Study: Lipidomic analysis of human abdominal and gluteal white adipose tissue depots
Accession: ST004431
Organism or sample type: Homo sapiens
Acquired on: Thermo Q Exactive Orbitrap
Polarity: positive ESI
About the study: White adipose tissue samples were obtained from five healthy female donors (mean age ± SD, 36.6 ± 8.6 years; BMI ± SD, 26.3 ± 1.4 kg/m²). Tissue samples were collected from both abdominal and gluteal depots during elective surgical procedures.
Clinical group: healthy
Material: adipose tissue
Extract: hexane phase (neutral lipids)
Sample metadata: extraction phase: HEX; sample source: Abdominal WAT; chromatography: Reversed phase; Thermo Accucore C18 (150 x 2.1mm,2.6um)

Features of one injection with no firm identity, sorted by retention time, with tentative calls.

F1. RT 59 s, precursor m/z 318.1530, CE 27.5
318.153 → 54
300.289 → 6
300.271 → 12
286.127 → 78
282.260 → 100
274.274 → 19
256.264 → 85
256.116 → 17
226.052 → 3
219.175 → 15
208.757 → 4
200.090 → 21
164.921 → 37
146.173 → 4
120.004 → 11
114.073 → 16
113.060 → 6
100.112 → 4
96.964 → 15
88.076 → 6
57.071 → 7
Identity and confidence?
Mass differences fit CH4O to 286.127. Low-mass fragments fit 113.060 C6H9O2+, 88.076 C4H10NO+, 57.071 C4H9+. Formula: undetermined. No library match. The spectrum may be mixed.

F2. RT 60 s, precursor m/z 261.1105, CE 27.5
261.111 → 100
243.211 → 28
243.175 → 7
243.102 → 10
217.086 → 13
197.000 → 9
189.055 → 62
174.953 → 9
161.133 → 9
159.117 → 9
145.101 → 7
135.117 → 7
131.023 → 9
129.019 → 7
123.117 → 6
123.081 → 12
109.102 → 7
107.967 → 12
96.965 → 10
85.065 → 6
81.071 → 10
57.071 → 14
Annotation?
Low-mass fragments fit 161.133 C12H17+, 159.117 C12H15+, 145.101 C11H13+, 129.019 C5H5O4+, 123.081 C8H11O+, 109.102 C8H13+, 85.065 C5H9O+, 81.071 C6H9+. Formula: undetermined. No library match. The spectrum may be mixed.

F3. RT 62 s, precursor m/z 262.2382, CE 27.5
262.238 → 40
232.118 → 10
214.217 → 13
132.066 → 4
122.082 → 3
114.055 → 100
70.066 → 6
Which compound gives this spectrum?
Ion formula probably C14H32NO3+. The spectrum may be mixed.

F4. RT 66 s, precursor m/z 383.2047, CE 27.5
383.205 → 100 "precursor"
327.142 → 18 "C14H24NaO7+ loss of C4H8"
281.137 → 5 "C13H22NaO5+"
271.080 → 1 "C10H16NaO7+"
267.121 → 7 "C12H20NaO5+"
253.069 → 1 "C10H14NaO6+"
225.073 → 1 "C9H14NaO5+"
207.064 → 1 "C9H12NaO4+"
164.921 → 3
96.964 → 2
95.086 → 1 "C7H11+"
83.086 → 1
82.946 → 1
80.949 → 1
Annotation?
Likely Tributyl citrate, CCCCOC(=O)CC(O)(CC(=O)OCCCC)C(=O)OCCCC (C18H32O7, [M+Na]+).
Possible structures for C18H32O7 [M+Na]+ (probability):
- Tributyl citrate, CCCCOC(=O)CC(O)(CC(=O)OCCCC)C(=O)OCCCC, p=0.88
- tris(2-methylpropyl) 2-hydroxypropane-1,2,3-tricarboxylate, CC(C)COC(=O)CC(O)(CC(=O)OCC(C)C)C(=O)OCC(C)C, p=0.06
- none of these, p=0.06

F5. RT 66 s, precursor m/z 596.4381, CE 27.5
283.176 → 9 "C12H27O7+"
239.149 → 14 "C10H23O6+"
209.191 → 6 "C14H25O+"
195.123 → 10 "C8H19O5+"
191.180 → 27 "C14H23+"
177.112 → 18 "C8H17O4+"
153.128 → 6 "C10H17O+"
151.097 → 8 "C6H15O4+"
149.133 → 11
149.117 → 10
135.117 → 100
133.086 → 63 "C6H13O3+"
121.102 → 17
109.102 → 6 "C8H13+"
107.086 → 16 "C8H11+"
107.071 → 6 "C4H11O3+"
96.963 → 5
95.086 → 12 "C7H11+"
93.071 → 6 "C7H9+"
89.060 → 51 "C4H9O2+"
83.086 → 15 "C6H11+"
69.071 → 5 "C5H9+"
Which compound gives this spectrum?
Ion formula probably C30H62NO10+.

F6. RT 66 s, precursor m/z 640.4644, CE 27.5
339.289 → 9
283.176 → 8 "C12H27O7+"
239.149 → 12 "C10H23O6+"
209.191 → 6 "C14H25O+"
195.123 → 9 "C8H19O5+"
191.180 → 19 "C14H23+"
177.113 → 14 "C8H17O4+"
149.133 → 13
149.118 → 8
135.117 → 100
133.086 → 62 "C6H13O3+"
121.102 → 30
109.102 → 14 "C8H13+"
107.086 → 17 "C8H11+"
107.071 → 7 "C4H11O3+"
97.102 → 7 "C7H13+"
96.963 → 15
95.086 → 13 "C7H11+"
93.071 → 11 "C7H9+"
89.060 → 65 "C4H9O2+"
83.086 → 14 "C6H11+"
69.071 → 8 "C5H9+"
What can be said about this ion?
Ion formula probably C32H66NO11+. This spectrum alone may not be enough to confirm it.

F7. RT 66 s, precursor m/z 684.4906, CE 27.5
411.311 → 9
283.176 → 7 "C12H27O7+"
239.150 → 6 "C10H23O6+"
191.180 → 20 "C14H23+"
177.113 → 12 "C8H17O4+"
149.133 → 8
149.118 → 10
135.117 → 100
133.086 → 63 "C6H13O3+"
121.102 → 16
109.102 → 10 "C8H13+"
107.086 → 14 "C8H11+"
96.966 → 6
96.963 → 9
95.086 → 10 "C7H11+"
93.071 → 8 "C7H9+"
89.060 → 57 "C4H9O2+"
83.086 → 16 "C6H11+"
69.071 → 6 "C5H9+"
66.029 → 13
66.027 → 13
57.071 → 7 "C4H9+"
What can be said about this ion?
Ion formula probably C34H70NO12+.
Possible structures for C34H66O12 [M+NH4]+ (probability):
- CC(C)CC(C)(C#CC(C)(CC(C)C)OCCOCCOCCOCCOCCO)OCCOCCOCCOCCOCCO, p=0.35
- none of these, p=0.65

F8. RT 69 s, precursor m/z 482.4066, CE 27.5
317.215 → 4
308.763 → 8
306.852 → 6
283.176 → 17 "C12H27O7+"
239.149 → 5 "C10H23O6+"
177.113 → 26
164.921 → 6
151.097 → 6 "C6H15O4+"
149.118 → 15
133.086 → 84
107.071 → 12 "C4H11O3+"
96.964 → 13
89.060 → 100
87.081 → 6 "C5H11O+"
85.102 → 12 "C6H13+"
82.946 → 5
80.949 → 29
71.086 → 16 "C5H11+"
69.071 → 8 "C5H9+"
66.098 → 10
66.097 → 17
57.071 → 16 "C4H9+"
Which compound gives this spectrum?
Ion C25H56NO7+, likely [M+NH4]+ of C25H52O7; structure open.
Possible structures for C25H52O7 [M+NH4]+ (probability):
- CCCCCCCCCCCCCOCCOCCOCCOCCOCCOCCO, p=0.22
- CCCCCCCCCCCC(C)OCCOCCOCCOCCOCCOCCO (in silico), p=0.06
- none of these, p=0.72
